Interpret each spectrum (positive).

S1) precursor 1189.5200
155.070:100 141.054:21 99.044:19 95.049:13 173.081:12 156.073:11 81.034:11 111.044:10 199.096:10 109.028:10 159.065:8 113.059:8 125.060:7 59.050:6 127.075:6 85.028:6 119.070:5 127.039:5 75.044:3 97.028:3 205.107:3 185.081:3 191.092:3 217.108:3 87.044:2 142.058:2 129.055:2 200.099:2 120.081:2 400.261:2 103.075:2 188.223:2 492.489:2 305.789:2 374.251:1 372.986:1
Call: Low-mass fragments fit 155.070 C8H11O3+, 127.075 C7H11O2+, 119.070 C5H11O3+, 99.044 C5H7O2+, 95.049 C6H7O+, 85.028 C4H5O2+, 81.034 C5H5O+, 59.050 C3H7O+. tR 5.3 min.

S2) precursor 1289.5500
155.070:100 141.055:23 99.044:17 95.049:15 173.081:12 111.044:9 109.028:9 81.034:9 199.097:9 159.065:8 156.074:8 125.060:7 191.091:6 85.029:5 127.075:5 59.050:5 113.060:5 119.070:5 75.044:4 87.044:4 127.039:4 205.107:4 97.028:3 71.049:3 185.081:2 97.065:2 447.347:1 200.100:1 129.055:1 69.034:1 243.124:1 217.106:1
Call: Low-mass fragments fit 109.028 C6H5O2+, 85.029 C4H5O2+, 81.034 C5H5O+. tR 5.4 min.

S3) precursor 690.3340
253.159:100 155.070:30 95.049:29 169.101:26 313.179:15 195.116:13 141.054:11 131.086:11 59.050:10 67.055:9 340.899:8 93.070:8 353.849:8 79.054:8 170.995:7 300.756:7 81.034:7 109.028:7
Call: Candidate ion formulas, none certain: C32H52NO15+ 0.56. The first would be C32H48O15 as [M+NH4]+. Under C32H52NO15+: assigned ions: 313.179 C20H25O3+, 253.159 C18H21O+, 195.116 C15H15+, 169.101 C13H13+, 155.070 C8H11O3+, 141.054 C7H9O3+, 131.086 C10H11+, 109.028 C6H5O2+, 95.049 C6H7O+, 93.070 C7H9+, 81.034 C5H5O+, 79.054 C6H7+, 67.055 C5H7+, 59.050 C3H7O+. tR 5.2 min.

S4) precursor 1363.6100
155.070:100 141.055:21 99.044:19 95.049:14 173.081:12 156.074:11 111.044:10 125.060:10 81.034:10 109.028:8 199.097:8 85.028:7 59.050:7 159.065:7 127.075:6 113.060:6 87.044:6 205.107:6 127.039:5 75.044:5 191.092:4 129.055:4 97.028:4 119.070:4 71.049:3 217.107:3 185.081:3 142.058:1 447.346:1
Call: Low-mass fragments fit 141.055 C7H9O3+, 127.075 C7H11O2+, 111.044 C6H7O2+, 99.044 C5H7O2+, 87.044 C4H7O2+, 85.028 C4H5O2+, 81.034 C5H5O+, 59.050 C3H7O+. tR 5.4 min.

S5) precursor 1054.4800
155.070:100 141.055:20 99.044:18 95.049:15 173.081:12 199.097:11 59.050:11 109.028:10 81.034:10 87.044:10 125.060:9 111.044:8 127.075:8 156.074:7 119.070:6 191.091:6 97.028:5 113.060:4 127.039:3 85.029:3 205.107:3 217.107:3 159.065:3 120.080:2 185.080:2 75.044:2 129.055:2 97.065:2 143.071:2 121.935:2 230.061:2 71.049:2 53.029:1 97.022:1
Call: Low-mass fragments fit 155.070 C8H11O3+, 119.070 C5H11O3+, 111.044 C6H7O2+, 109.028 C6H5O2+, 87.044 C4H7O2+, 81.034 C5H5O+, 59.050 C3H7O+. tR 5.5 min.

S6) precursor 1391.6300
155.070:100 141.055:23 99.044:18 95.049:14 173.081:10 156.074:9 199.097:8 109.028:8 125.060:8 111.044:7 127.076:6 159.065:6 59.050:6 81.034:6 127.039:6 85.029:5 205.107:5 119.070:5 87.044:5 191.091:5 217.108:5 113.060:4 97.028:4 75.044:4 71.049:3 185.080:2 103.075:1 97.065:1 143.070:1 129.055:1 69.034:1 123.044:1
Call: Low-mass fragments fit 155.070 C8H11O3+, 127.076 C7H11O2+, 127.039 C6H7O3+, 125.060 C7H9O2+, 111.044 C6H7O2+, 85.029 C4H5O2+, 81.034 C5H5O+, 59.050 C3H7O+. tR 5.3 min.

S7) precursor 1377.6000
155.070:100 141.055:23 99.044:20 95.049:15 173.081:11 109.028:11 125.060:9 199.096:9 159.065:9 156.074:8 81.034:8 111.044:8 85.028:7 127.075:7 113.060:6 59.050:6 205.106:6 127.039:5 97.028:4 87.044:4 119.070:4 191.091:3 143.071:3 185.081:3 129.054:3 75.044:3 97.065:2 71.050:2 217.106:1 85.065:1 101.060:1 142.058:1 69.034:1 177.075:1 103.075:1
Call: Low-mass fragments fit 113.060 C6H9O2+, 109.028 C6H5O2+, 85.028 C4H5O2+, 81.034 C5H5O+, 59.050 C3H7O+. tR 5.1 min.

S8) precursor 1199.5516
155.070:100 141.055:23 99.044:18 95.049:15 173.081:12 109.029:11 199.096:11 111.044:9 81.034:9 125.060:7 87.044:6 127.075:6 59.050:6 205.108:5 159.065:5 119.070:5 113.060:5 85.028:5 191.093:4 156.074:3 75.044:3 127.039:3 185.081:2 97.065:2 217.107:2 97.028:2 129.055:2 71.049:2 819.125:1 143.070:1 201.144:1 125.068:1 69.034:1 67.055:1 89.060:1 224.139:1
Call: Low-mass fragments fit 155.070 C8H11O3+, 119.070 C5H11O3+, 109.029 C6H5O2+, 99.044 C5H7O2+, 95.049 C6H7O+, 87.044 C4H7O2+, 81.034 C5H5O+, 59.050 C3H7O+. tR 5.2 min.

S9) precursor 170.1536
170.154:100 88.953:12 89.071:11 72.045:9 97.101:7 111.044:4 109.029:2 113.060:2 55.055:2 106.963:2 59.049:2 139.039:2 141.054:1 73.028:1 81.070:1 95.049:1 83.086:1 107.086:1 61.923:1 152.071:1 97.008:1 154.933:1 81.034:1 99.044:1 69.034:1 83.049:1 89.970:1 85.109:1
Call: C10H20NO+; most likely C10H19NO as [M+H]+. No structure assigned. tR 5.1 min.

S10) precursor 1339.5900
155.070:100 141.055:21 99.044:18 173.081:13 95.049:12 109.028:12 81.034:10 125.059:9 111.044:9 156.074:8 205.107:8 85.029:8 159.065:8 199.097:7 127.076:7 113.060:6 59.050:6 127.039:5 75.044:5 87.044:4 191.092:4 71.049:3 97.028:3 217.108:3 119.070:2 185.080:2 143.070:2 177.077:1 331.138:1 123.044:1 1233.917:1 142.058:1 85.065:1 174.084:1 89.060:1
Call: Low-mass fragments fit 155.070 C8H11O3+, 141.055 C7H9O3+, 127.076 C7H11O2+, 113.060 C6H9O2+, 95.049 C6H7O+, 85.029 C4H5O2+, 81.034 C5H5O+, 59.050 C3H7O+. tR 5.4 min.

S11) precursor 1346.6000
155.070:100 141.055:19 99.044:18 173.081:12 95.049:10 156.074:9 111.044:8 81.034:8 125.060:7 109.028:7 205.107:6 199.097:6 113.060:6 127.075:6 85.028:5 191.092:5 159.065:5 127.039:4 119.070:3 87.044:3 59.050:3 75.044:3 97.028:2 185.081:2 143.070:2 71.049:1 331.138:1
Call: Low-mass fragments fit 155.070 C8H11O3+, 127.075 C7H11O2+, 125.060 C7H9O2+, 85.028 C4H5O2+, 81.034 C5H5O+. tR 5.3 min.

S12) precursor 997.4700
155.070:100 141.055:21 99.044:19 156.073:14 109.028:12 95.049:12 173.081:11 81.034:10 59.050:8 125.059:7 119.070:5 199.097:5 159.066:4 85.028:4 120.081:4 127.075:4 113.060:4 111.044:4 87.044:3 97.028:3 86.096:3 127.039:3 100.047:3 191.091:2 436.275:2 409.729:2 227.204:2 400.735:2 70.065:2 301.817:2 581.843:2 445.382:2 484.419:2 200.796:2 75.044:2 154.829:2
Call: Low-mass fragments fit 99.044 C5H7O2+, 95.049 C6H7O+, 81.034 C5H5O+, 59.050 C3H7O+. tR 5.4 min.

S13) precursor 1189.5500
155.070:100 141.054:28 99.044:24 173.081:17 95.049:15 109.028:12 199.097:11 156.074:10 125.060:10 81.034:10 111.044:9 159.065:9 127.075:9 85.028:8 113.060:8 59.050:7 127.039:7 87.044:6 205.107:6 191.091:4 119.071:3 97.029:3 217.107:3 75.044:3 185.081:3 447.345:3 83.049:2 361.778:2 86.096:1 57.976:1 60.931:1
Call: Low-mass fragments fit 155.070 C8H11O3+, 111.044 C6H7O2+, 99.044 C5H7O2+, 95.049 C6H7O+, 87.044 C4H7O2+, 85.028 C4H5O2+, 81.034 C5H5O+, 59.050 C3H7O+. tR 5.4 min.

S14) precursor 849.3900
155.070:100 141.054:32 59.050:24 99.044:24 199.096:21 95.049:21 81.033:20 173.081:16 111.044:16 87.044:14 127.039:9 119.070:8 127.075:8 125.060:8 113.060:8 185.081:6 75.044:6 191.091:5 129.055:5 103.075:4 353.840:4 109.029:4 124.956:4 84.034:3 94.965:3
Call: Low-mass fragments fit 127.075 C7H11O2+, 119.070 C5H11O3+, 113.060 C6H9O2+, 99.044 C5H7O2+, 87.044 C4H7O2+, 75.044 C3H7O2+, 59.050 C3H7O+. tR 5.3 min.

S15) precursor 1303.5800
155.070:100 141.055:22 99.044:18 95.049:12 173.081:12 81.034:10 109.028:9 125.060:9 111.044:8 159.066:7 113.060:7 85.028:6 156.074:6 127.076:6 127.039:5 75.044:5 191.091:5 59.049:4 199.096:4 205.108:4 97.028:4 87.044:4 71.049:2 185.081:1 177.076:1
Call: Low-mass fragments fit 155.070 C8H11O3+, 127.076 C7H11O2+, 127.039 C6H7O3+, 99.044 C5H7O2+, 95.049 C6H7O+, 85.028 C4H5O2+, 81.034 C5H5O+. tR 5.0 min.

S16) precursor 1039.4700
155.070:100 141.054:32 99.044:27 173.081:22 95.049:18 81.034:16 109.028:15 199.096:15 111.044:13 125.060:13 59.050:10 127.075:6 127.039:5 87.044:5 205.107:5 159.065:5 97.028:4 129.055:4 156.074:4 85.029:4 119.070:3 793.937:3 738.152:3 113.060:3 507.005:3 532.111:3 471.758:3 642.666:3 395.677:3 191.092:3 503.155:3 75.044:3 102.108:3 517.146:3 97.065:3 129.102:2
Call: Low-mass fragments fit 125.060 C7H9O2+, 111.044 C6H7O2+, 109.028 C6H5O2+, 95.049 C6H7O+, 81.034 C5H5O+, 59.050 C3H7O+. tR 5.1 min.

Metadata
Organism or sample type: Homo sapiens
Instrument: Q Exactive
Study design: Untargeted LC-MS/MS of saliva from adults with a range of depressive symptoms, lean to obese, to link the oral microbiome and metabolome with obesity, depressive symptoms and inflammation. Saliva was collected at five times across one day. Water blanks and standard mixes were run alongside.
Run details: extract: 80% methanol; time: 12:00 h; material: saliva
Data set: SEED - Saliva Dataset
Tags: saliva, human, SEED
Accession: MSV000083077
